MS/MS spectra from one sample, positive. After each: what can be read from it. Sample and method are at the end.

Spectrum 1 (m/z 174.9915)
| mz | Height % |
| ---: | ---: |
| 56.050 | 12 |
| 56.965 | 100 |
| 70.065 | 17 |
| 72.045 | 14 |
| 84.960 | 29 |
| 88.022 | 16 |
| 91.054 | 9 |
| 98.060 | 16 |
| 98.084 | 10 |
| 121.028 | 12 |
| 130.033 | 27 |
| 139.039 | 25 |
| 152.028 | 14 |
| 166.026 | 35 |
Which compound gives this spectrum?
No formula scored well. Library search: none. The spectrum may be mixed. It comes off at 6.9 min. CE 35.

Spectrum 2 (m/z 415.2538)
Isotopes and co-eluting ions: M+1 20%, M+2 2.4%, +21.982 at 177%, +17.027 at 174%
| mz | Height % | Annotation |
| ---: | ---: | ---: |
| 87.044 | 9 | C4H7O2+ |
| 89.060 | 100 | C4H9O2+ from *CCOCCO |
| 90.063 | 24 |  |
| 103.039 | 33 | C4H7O3+ |
| 133.086 | 56 | C6H13O3+ from *CCOCCOCCO |
| 134.089 | 23 |  |
| 177.112 | 12 | C8H17O4+ from *CCOCCOCCOCCO |
| 178.115 | 6 |  |
| 353.180 | 4 | C15H29O9+ |
Annotation?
[M+H]+ of C18H38O10, probably Nonaethylene glycol, OCCOCCOCCOCCOCCOCCOCCOCCOCCO. Likely class: Organooxygen compounds. It comes off at 6.9 min. CE 35.
Ranked candidates for C18H38O10 [M+H]+: 80% Nonaethylene glycol, OCCOCCOCCOCCOCCOCCOCCOCCOCCO | 20% something else

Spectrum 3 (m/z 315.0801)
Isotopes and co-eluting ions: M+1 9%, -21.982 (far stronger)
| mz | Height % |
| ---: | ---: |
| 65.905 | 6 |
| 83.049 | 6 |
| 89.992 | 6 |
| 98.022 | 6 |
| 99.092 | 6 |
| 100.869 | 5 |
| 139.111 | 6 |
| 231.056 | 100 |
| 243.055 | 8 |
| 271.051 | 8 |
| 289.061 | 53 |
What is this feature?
The ion is C10H16N2NaO8+. A better scan would help confirm this. Much of the strong signal is not assigned to this ion. It comes off at 6.9 min. CE 35.

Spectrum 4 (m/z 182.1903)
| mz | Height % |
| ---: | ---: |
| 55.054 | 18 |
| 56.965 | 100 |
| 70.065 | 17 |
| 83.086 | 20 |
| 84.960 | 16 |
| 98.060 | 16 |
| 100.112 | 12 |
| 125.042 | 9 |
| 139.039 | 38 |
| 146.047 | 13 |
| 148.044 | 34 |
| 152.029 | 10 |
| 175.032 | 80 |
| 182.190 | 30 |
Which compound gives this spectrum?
The ion is C12H24N+. Much of the strong signal is not assigned to this ion. It comes off at 6.9 min. CE 35.

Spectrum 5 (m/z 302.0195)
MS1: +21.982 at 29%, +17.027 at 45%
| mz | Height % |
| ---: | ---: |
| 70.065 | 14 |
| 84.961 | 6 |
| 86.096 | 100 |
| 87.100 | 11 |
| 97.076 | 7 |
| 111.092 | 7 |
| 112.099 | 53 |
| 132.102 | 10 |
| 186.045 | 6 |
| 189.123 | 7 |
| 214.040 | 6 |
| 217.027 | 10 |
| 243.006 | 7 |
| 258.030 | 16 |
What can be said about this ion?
Reads as iron adduct ion (FeC9H14N2O6+). A better scan would help confirm this. It comes off at 6.9 min. CE 35.

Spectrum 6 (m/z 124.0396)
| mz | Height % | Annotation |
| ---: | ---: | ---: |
| 58.063 | 17 |  |
| 81.871 | 15 |  |
| 91.886 | 18 |  |
| 96.044 | 100 | C5H6NO+ |
| 102.017 | 17 |  |
| 124.039 | 66 | C6H6NO2+ (precursor) |
Identity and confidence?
C6H6NO2+; most likely C6H5NO2 as [M+H]+. No structure assigned. It comes off at 7.0 min. CE 35.
Ranked candidates for C6H5NO2 [M+H]+: 41% Picolinic acid, O=C(O)c1ccccn1 | 59% something else

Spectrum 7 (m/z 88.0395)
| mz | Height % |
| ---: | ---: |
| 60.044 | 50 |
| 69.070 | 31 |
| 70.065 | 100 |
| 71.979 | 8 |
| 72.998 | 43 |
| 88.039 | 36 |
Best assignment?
Ion formula probably C3H6NO2+. May be an in-source fragment. The spectrum may be mixed. It comes off at 7.1 min. CE 35.

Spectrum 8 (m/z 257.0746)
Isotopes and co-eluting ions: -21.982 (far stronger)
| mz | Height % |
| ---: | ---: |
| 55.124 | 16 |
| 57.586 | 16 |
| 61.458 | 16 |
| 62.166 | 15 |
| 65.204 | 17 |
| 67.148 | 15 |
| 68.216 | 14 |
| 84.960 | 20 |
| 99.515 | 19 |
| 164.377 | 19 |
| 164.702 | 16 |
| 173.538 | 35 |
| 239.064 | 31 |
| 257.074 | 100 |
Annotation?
The ion is C8H14N2NaO6+. Another ion of the same compound would help confirm this. Much of the strong signal is not assigned to this ion. It comes off at 7.1 min. CE 35.

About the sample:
MS platform: Thermo Orbitrap ID-X tribrid
Run type: pooled QC
This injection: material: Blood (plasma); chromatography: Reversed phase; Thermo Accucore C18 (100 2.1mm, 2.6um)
Study: Metabolomics of COVID patients
Accession: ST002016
